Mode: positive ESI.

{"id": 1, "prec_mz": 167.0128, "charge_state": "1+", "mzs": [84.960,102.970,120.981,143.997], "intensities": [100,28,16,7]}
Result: Reads as inorganic or metal-containing ion. Retention 4.4 min.

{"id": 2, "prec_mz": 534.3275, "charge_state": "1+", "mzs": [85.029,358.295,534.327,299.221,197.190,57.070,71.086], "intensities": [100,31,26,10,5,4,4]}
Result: Best ion formula, uncertain: C26H48NO10+. This scan alone may not settle the call. Retention 4.4 min.
Assigned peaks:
57.070 C4H9+
71.086 C5H11+
85.029 C4H5O2+
197.190 C13H25O+
299.221 C17H31O4+
358.295 C20H40NO4+ loss of C6H8O6
534.327 precursor

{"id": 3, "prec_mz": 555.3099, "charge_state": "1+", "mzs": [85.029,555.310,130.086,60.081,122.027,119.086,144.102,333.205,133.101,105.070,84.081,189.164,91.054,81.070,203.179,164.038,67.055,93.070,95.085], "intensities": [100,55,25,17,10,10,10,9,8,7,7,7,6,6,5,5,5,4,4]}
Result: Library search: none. Candidate ion formulas, none certain: C28H47N2O7S+, score 0.27. By mass alone: 133.101 C10H13+, 130.086 C6H12NO2+, 119.086 C9H11+, 105.070 C8H9+, 91.054 C7H7+, 85.029 C4H5O2+, 84.081 C5H10N+, 81.070 C6H9+, 60.081 C3H10N+. Commonly read as 85.029 (the acylcarnitine marker), though other structures fit. Retention 4.4 min.

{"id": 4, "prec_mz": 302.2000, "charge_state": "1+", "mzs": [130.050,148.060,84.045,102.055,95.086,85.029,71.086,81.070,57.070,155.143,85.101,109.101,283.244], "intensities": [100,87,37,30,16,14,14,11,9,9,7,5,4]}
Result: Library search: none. No confident formula. By mass alone: 155.143 C10H19O+, 109.101 C8H13+, 102.055 C4H8NO2+, 95.086 C7H11+, 85.101 C6H13+, 85.029 C4H5O2+, 84.045 C4H6NO+, 81.070 C6H9+, 71.086 C5H11+, 57.070 C4H9+. Commonly read as 84.045 (glutamate or glutamine fragment), though other structures fit. Retention 4.2 min.

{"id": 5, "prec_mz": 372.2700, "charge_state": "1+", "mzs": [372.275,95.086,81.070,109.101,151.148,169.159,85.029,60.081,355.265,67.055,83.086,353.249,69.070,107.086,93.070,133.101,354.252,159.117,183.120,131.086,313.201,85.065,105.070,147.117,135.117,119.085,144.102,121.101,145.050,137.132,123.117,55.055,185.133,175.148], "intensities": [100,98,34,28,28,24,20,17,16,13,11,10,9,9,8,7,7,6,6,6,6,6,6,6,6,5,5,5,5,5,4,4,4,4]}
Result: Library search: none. Candidate ion formulas, none certain: C27H34N+, score 0.08. By mass alone: 159.117 C12H15+, 151.148 C11H19+, 147.117 C11H15+, 144.102 C7H14NO2+, 135.117 C10H15+, 133.101 C10H13+, 131.086 C10H11+, 121.101 C9H13+, 119.085 C9H11+, 109.101 C8H13+, 107.086 C8H11+, 105.070 C8H9+, 95.086 C7H11+, 93.070 C7H9+, 85.065 C5H9O+, 85.029 C4H5O2+, 83.086 C6H11+, 81.070 C6H9+, 69.070 C5H9+, 67.055 C5H7+, 60.081 C3H10N+. Commonly read as 85.029 (the acylcarnitine marker), though other structures fit. Retention 4.2 min.

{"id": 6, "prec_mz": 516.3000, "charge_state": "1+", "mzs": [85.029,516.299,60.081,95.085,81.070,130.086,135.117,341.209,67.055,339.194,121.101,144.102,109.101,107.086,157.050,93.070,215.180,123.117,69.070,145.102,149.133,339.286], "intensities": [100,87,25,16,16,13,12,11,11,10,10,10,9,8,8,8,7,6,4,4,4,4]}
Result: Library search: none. No confident formula. By mass alone: 144.102 C7H14NO2+, 135.117 C10H15+, 123.117 C9H15+, 121.101 C9H13+, 109.101 C8H13+, 107.086 C8H11+, 95.085 C7H11+, 93.070 C7H9+, 85.029 C4H5O2+, 81.070 C6H9+, 67.055 C5H7+, 60.081 C3H10N+. Commonly read as 85.029 (the acylcarnitine marker), though other structures fit. Retention 4.4 min.

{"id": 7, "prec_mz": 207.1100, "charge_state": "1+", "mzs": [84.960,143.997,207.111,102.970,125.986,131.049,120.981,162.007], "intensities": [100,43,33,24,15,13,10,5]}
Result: Best ion formula, uncertain: C9H16N2NaO2+. Another ion of the same compound would help confirm this. Some main peaks are unassigned, so the spectrum may be mixed. Retention 4.4 min.

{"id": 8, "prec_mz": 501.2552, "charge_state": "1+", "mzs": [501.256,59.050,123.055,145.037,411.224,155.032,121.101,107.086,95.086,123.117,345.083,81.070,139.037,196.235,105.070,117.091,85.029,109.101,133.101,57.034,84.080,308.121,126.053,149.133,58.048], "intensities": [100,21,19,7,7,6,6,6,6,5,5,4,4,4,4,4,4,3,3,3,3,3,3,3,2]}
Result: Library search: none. Candidate ion formulas, none certain: C22H37N4O9+, score 0.08. By mass alone: 149.133 C11H17+, 133.101 C10H13+, 123.117 C9H15+, 121.101 C9H13+, 109.101 C8H13+, 107.086 C8H11+, 105.070 C8H9+, 95.086 C7H11+, 85.029 C4H5O2+, 84.080 C5H10N+, 81.070 C6H9+, 59.050 C3H7O+, 57.034 C3H5O+. Retention 4.4 min.

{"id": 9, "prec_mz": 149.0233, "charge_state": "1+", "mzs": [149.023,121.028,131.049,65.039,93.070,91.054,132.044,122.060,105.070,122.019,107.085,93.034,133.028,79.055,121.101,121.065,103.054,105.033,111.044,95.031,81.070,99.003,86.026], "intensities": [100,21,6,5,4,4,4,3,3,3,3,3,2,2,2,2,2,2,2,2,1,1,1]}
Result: Ion formula C8H5O3+; adduct and structure open. Retention 4.4 min.

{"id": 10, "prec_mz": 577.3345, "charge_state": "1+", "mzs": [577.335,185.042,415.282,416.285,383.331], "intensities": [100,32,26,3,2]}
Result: [M+Na]+ of C30H50O9; a weak lead is CC(CCC(=O)OC1OC(CO)C(O)C(O)C1O)C1CCC2C3C(O)CC4CC(O)CCC4(C)C3CCC12C or something close to it. Class: Steroids and steroid derivatives. Retention 4.2 min.
Assigned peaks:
185.042 C6H10NaO5+
415.282 C24H40NaO4+ loss of C6H10O5
577.335 precursor
Structure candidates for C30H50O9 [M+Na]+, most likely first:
CC(CCC(=O)OC1OC(CO)C(O)C(O)C1O)C1CCC2C3C(O)CC4CC(O)CCC4(C)C3CCC12C 10%
deoxycholayl-24-galactoside, CC(CCC(=O)OC1OC(CO)C(O)C(O)C1O)C1CCC2C3CCC4CC(O)CCC4(C)C3CC(O)C12C 5%
none of these 85%

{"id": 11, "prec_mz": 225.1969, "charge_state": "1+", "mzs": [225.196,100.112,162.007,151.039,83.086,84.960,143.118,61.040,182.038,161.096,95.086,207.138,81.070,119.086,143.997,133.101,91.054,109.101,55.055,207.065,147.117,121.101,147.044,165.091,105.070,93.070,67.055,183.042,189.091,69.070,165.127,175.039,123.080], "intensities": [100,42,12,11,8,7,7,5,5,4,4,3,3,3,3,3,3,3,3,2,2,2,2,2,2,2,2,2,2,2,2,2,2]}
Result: [M+H]+ of C13H24N2O; best candidate, uncertain: Dicyclohexylurea, O=C(NC1CCCCC1)NC1CCCCC1. Retention 4.2 min.
Assigned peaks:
55.055 C4H7+ loss of C9H18N2O
67.055 C5H7+ loss of C8H18N2O
69.070 C5H9+ loss of C8H16N2O
81.070 C6H9+ loss of C7H16N2O
83.086 C6H11+ loss of C7H14N2O
91.054 C7H7+ loss of C6H18N2O
93.070 C7H9+ loss of C6H16N2O
95.086 C7H11+ loss of C6H14N2O
100.112 C6H14N+ loss of C7H11NO
105.070 C8H9+ loss of C5H16N2O
109.101 C8H13+ loss of C5H12N2O
119.086 C9H11+ loss of C4H14N2O
121.101 C9H13+ loss of C4H12N2O
123.080 C8H11O+ loss of C5H14N2
133.101 C10H13+ loss of C3H12N2O
143.118 C7H15N2O+ loss of C6H10
147.117 C11H15+ loss of C2H10N2O
165.127 C11H17O+ loss of C2H8N2
225.196 precursor
Structure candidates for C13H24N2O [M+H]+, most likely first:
Dicyclohexylurea, O=C(NC1CCCCC1)NC1CCCCC1 65%
none of these 35%

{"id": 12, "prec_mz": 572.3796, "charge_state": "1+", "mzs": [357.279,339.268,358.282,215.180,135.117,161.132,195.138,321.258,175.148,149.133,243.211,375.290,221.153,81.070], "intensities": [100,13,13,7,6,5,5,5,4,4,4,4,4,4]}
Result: Ion formula C30H54NO9+; adduct and structure open. Some main peaks are unassigned, so the spectrum may be mixed. Retention 4.2 min.

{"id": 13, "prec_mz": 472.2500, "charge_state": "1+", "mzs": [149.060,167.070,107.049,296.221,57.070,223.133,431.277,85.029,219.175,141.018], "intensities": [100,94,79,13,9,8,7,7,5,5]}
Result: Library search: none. No confident formula. By mass alone: 107.049 C7H7O+, 85.029 C4H5O2+, 57.070 C4H9+. Retention 4.3 min.

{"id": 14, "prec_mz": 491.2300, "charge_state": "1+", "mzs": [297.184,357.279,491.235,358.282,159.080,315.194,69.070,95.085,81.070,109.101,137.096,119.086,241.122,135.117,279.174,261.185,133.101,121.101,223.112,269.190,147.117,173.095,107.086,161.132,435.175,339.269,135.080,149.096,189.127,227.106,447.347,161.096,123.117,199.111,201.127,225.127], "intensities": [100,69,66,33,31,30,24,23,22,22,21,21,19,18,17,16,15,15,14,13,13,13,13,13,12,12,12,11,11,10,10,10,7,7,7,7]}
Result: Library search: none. No confident formula. By mass alone: 161.132 C12H17+, 149.096 C10H13O+, 147.117 C11H15+, 137.096 C9H13O+, 135.117 C10H15+, 133.101 C10H13+, 123.117 C9H15+, 121.101 C9H13+, 119.086 C9H11+, 109.101 C8H13+, 107.086 C8H11+, 95.085 C7H11+, 81.070 C6H9+, 69.070 C5H9+. Retention 4.2 min.

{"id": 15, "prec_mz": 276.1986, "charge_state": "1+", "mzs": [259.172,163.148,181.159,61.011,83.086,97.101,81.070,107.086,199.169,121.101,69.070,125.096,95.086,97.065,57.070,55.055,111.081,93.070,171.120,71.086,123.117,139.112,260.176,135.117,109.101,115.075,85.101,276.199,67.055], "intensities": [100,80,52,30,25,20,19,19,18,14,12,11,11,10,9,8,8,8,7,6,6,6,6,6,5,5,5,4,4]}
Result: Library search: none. Candidate ion formulas, none certain: C14H30NO2S+, score 0.81. The first would be C14H29NO2S as [M+H]+. If C14H30NO2S+: peaks explained: 259.172 C14H27O2S+, 199.169 C12H23O2+, 181.159 C12H21O+, 171.120 C10H19S+, 163.148 C12H19+, 139.112 C9H15O+, 135.117 C10H15+, 125.096 C8H13O+, 123.117 C9H15+, 121.101 C9H13+, 115.075 C6H11O2+, 111.081 C7H11O+, 109.101 C8H13+, 107.086 C8H11+, 97.101 C7H13+, 97.065 C6H9O+, 95.086 C7H11+, 93.070 C7H9+, 85.101 C6H13+, 83.086 C6H11+, 81.070 C6H9+, 71.086 C5H11+, 69.070 C5H9+, 67.055 C5H7+, 61.011 C2H5S+, 57.070 C4H9+, 55.055 C4H7+. Losses from the precursor: NH3 to 259.172. Retention 4.2 min.

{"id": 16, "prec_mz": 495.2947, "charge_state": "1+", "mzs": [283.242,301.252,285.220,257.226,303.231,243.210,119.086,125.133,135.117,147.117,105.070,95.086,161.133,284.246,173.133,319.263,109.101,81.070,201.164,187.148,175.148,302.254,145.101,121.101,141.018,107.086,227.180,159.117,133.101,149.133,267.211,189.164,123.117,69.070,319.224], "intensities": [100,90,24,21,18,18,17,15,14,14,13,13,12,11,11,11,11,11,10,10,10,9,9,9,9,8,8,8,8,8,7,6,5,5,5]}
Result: Ion C27H43O8+, likely [M+H]+ of C27H42O8; structure open. Class: Steroids and steroid derivatives. Retention 4.3 min.
Assigned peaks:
69.070 C5H9+
81.070 C6H9+
95.086 C7H11+
105.070 C8H9+
107.086 C8H11+
109.101 C8H13+
119.086 C9H11+
121.101 C9H13+
123.117 C9H15+
125.133 C9H17+
133.101 C10H13+
135.117 C10H15+
141.018 C6H5O4+
145.101 C11H13+
147.117 C11H15+
149.133 C11H17+
159.117 C12H15+
161.133 C12H17+
173.133 C13H17+
175.148 C13H19+
187.148 C14H19+
189.164 C14H21+
201.164 C15H21+
227.180 C17H23+
243.210 C18H27+
257.226 C19H29+
267.211 C20H27+
283.242 C21H31+
285.220 C20H29O+
301.252 C21H33O+ loss of C6H10O7
303.231 C20H31O2+ loss of C7H12O6
319.263 C21H35O2+ loss of C6H8O6
Structure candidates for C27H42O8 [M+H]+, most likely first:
CC(=O)C1CCC2C3CCC4CC(OC5OC(C(=O)O)C(O)C(O)C5O)CCC4(C)C3CCC12C (in silico) 19%
none of these 81%

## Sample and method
Source: Homo sapiens
MS platform: Q Exactive
Sample: extract: methanol; clinical group: healthy; method: C18 positive ESI, Q Exactive; material: urine
Title: Amerindians UrbanizationGradient
Accession: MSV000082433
